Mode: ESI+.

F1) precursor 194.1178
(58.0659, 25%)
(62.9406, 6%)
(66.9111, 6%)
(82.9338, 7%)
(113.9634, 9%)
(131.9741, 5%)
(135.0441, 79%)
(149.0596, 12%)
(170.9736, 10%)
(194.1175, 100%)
Tentatively (4-carboxyphenyl)methyl-trimethylazanium, C[N+](C)(C)Cc1ccc(C(=O)O)cc1 or a related isomer (C11H16NO2, [M]+). (p = 0.51). Retention time: 0.4 min.
Structure candidates for C11H16NO2 [M]+, most likely first: (4-carboxyphenyl)methyl-trimethylazanium, C[N+](C)(C)Cc1ccc(C(=O)O)cc1 0.44; (3-carboxyphenyl)methyl-trimethylazanium, C[N+](C)(C)Cc1cccc(C(=O)O)c1 0.06; something else 0.50
Peaks: 58.0659 = C3H8N+; 135.0441 = C8H7O2+; 149.0596 = C9H9O2+; 194.1175 = precursor

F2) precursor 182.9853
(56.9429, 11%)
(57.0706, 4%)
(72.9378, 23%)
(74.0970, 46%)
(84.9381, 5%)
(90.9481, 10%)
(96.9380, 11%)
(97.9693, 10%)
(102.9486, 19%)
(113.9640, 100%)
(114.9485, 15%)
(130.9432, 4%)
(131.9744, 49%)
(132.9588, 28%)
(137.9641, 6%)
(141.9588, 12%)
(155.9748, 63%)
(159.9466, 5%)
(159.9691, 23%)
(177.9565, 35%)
Reads as inorganic or metal-containing ion. (p = 0.80). Retention time: 0.5 min.

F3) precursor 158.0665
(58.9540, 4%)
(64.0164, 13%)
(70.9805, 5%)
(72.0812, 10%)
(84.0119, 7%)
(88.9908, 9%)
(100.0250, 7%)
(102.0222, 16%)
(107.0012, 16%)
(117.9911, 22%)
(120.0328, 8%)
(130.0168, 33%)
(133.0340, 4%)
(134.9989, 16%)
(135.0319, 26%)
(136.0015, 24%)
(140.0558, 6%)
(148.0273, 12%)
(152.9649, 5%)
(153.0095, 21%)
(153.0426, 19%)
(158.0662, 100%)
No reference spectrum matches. Formula: undetermined. Precursor loses H2O to 140.0558. Retention time: 0.6 min.

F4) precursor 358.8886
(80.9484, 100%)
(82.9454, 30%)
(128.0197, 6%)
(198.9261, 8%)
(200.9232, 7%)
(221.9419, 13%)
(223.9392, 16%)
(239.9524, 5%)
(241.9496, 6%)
Reads as inorganic or metal-containing ion. (p = 0.80). Retention time: 0.7 min.

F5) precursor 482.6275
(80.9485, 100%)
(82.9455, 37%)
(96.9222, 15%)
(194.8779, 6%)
Reads as inorganic or metal-containing ion. (p = 0.80). Retention time: 0.7 min.

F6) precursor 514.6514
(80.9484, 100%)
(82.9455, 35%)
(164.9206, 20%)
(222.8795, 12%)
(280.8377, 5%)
Reads as inorganic or metal-containing ion. (p = 0.80). Retention time: 0.8 min.

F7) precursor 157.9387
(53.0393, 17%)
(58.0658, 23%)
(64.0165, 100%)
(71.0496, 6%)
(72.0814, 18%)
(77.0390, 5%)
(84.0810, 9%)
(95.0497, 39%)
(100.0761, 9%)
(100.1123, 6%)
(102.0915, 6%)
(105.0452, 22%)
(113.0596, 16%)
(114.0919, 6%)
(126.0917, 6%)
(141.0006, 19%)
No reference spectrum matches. Formula: undetermined. Retention time: 0.8 min.

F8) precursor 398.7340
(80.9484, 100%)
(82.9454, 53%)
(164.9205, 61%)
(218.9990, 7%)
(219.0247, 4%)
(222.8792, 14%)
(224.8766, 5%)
Reads as inorganic or metal-containing ion. (p = 0.80). Retention time: 0.8 min.

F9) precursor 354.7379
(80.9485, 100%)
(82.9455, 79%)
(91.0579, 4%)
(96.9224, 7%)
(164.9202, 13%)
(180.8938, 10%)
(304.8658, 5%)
Reads as inorganic or metal-containing ion. (p = 0.80). Retention time: 0.8 min.

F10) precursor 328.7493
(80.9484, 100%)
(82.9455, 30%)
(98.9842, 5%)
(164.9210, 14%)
Reads as inorganic or metal-containing ion. (p = 0.80). Retention time: 0.8 min.

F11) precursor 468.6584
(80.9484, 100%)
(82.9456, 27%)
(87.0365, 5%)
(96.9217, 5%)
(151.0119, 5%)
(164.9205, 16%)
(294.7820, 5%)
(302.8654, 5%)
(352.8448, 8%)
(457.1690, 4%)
Reads as inorganic or metal-containing ion. (p = 0.80). Retention time: 0.8 min.

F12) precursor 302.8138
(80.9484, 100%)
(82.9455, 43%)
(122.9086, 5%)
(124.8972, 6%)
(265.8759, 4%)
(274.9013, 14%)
Reads as inorganic or metal-containing ion. (p = 0.65). Retention time: 0.8 min.

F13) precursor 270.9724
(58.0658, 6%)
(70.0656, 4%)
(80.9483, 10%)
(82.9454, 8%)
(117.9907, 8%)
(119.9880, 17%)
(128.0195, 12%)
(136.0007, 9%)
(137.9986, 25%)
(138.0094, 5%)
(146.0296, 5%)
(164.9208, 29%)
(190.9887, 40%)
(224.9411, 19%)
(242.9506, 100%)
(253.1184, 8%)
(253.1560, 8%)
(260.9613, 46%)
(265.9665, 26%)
Reads as inorganic or metal-containing ion. (p = 0.80). Retention time: 0.9 min.

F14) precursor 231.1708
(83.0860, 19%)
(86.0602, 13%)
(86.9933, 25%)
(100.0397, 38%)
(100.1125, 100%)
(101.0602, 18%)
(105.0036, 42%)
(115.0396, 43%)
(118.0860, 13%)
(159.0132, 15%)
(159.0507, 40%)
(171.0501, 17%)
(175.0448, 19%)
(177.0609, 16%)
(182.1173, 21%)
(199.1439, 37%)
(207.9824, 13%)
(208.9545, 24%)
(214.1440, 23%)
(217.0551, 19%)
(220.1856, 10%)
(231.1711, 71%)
Tentatively methyl 4-(6-aminohexylamino)-4-oxobutanoate, COC(=O)CCC(=O)NCCCCCCN (C11H22N2O3, [M+H]+). Class: Fatty Acyls. (p = 0.54). Retention time: 1.1 min.
Structure candidates for C11H22N2O3 [M+H]+, most likely first: methyl 4-(6-aminohexylamino)-4-oxobutanoate, COC(=O)CCC(=O)NCCCCCCN 0.54; 5-(6-aminohexylamino)-5-oxopentanoic acid, NCCCCCCNC(=O)CCCC(=O)O 0.06; something else 0.40
Peaks: 83.0860 = C6H11+; 86.0602 = C4H8NO+; 100.0397 = C4H6NO2+; 100.1125 = C6H14N+; 101.0602 = C5H9O2+; 115.0396 = C5H7O3+; 118.0860 = C5H12NO2+; 182.1173 = C10H16NO2+; 199.1439 = C10H19N2O2+; 214.1440 = C11H20NO3+; 231.1711 = precursor

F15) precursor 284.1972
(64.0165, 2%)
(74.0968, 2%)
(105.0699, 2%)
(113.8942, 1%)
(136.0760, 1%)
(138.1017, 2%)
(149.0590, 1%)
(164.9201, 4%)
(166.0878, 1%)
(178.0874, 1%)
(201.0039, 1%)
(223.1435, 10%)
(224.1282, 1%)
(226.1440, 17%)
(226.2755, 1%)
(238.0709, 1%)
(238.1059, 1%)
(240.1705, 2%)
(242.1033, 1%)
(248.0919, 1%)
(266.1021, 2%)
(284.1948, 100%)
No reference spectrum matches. Formula: undetermined. Fragments with one fitting formula: 136.0760 C8H10NO+, 105.0699 C8H9+, 74.0968 C4H12N+. Retention time: 1.1 min.

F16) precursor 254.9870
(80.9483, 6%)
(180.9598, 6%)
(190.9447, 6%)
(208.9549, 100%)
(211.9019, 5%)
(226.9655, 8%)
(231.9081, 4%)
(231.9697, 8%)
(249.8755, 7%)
Reads as inorganic or metal-containing ion. (p = 0.80). Retention time: 1.1 min.

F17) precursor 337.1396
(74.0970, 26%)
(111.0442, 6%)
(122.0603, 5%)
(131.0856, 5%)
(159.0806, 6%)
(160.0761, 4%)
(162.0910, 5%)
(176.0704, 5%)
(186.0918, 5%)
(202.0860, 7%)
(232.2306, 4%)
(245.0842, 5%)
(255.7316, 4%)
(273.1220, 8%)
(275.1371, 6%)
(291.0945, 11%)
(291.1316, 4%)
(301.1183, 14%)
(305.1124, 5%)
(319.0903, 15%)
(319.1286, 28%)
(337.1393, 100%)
Best ion formula, uncertain: C16H21N2O6+. (p = 0.67). Retention time: 1.3 min.
Peaks: 74.0970 = C4H12N+; 111.0442 = C6H7O2+; 122.0603 = C7H8NO+; 131.0856 = C10H11+; 159.0806 = C11H11O+; 160.0761 = C10H10NO+; 162.0910 = C10H12NO+; 176.0704 = C10H10NO2+; 186.0918 = C12H12NO+; 202.0860 = C12H12NO2+; 273.1220 = C12H19NO6+•; 301.1183 = C16H17N2O4+; 337.1393 = precursor

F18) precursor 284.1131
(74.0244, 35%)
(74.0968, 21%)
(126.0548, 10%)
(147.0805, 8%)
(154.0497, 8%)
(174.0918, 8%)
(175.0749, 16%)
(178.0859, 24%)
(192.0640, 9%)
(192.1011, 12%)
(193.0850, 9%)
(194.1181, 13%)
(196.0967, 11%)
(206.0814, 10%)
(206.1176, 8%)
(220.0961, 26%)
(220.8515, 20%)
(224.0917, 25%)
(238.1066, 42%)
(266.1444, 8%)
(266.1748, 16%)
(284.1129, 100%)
C13H18NO6+; most likely C13H17NO6 as [M+H]+. No structure assigned. (p = 0.93). Retention time: 1.3 min.
Structure candidates for C13H17NO6 [M+H]+, most likely first: CC1(C)CC(=O)C(C=NC(CC(=O)O)C(=O)O)C(=O)C1 0.10; CC(=CC=CC(=O)O)C1CNC(C(=O)O)C1CC(=O)O (in silico) 0.09; something else 0.81
Peaks: 74.0244 = C2H4NO2+; 74.0968 = C4H12N+; 126.0548 = C6H8NO2+; 147.0805 = C10H11O+; 154.0497 = C7H8NO3+; 174.0918 = C11H12NO+; 175.0749 = C11H11O2+; 178.0859 = C10H12NO2+; 194.1181 = C11H16NO2+; 196.0967 = C10H14NO3+; 206.0814 = C11H12NO3+; 206.1176 = C12H16NO2+; 224.0917 = C11H14NO4+; 284.1129 = precursor

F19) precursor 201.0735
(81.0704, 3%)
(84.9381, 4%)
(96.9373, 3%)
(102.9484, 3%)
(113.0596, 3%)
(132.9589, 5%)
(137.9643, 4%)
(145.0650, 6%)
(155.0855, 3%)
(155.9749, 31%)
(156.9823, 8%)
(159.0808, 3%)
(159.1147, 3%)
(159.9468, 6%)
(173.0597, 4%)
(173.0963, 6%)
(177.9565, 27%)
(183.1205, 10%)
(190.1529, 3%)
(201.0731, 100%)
Reads as inorganic or metal-containing ion. (p = 0.80). Retention time: 1.6 min.

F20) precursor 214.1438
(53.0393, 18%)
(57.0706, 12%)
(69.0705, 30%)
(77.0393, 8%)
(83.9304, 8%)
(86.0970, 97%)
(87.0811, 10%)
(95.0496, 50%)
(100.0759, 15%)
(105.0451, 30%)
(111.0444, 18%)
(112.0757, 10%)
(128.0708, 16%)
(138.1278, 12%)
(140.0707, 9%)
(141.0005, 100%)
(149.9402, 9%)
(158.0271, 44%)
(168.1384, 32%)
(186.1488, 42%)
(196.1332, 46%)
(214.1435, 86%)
Ion formula C11H20NO3+; adduct and structure open. (p = 1.00). Retention time: 1.7 min.
Structure candidates for C11H21NO4 [M+H-H2O]+, most likely first: 6-(5-hydroxypentylamino)-6-oxohexanoic acid, O=C(O)CCCCC(=O)NCCCCCO 0.16; something else 0.84
Peaks: 53.0393 = C4H5+; 57.0706 = C4H9+; 69.0705 = C5H9+; 77.0393 = C6H5+; 86.0970 = C5H12N+; 87.0811 = C5H11O+; 95.0496 = C6H7O+; 100.0759 = C5H10NO+; 111.0444 = C6H7O2+; 112.0757 = C6H10NO+; 128.0708 = C6H10NO2+; 138.1278 = C9H16N+; 140.0707 = C7H10NO2+; 168.1384 = C10H18NO+; 186.1488 = C10H20NO2+; 196.1332 = C11H18NO2+; 214.1435 = precursor

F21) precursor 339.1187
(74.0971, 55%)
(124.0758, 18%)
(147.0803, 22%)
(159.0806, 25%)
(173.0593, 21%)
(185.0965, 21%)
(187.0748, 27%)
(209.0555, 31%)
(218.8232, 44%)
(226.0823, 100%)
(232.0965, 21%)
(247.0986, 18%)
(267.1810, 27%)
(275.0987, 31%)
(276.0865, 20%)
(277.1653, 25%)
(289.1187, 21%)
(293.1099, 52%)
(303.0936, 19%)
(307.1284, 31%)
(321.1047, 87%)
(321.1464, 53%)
Best ion formula, uncertain: C15H19N2O7+. A better scan would help confirm this. Retention time: 1.9 min.

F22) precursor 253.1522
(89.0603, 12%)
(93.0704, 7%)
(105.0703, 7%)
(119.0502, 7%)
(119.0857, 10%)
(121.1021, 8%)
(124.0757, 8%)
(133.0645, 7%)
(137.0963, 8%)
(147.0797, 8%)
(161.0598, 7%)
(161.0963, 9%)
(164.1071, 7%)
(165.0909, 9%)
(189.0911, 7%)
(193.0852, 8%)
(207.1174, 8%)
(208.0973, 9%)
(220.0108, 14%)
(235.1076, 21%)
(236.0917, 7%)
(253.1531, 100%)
C11H22N2NaO3+; most likely C11H22N2O3 as [M+Na]+. No structure assigned. This ion alone may not settle the call. (p = 0.89). Retention time: 2.3 min.
Peaks: 93.0704 = C7H9+; 105.0703 = C8H9+; 119.0502 = C8H7O+; 119.0857 = C9H11+; 121.1021 = C9H13+; 124.0757 = C7H10NO+; 133.0645 = C9H9O+; 137.0963 = C9H13O+; 161.0963 = C11H13O+; 164.1071 = C10H14NO+; 165.0909 = C10H13O2+; 253.1531 = precursor

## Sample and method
Source given for the study: environmental samples
Mass spectrometer: Q Exactive
Material: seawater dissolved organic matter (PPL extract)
Method: LC-MS/MS positive mode, Q Exactive
Setting: shipboard incubation experiment
Title: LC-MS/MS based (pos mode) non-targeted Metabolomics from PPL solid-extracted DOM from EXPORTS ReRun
Keywords: dom, EXPORTS, Marine Metabolomics
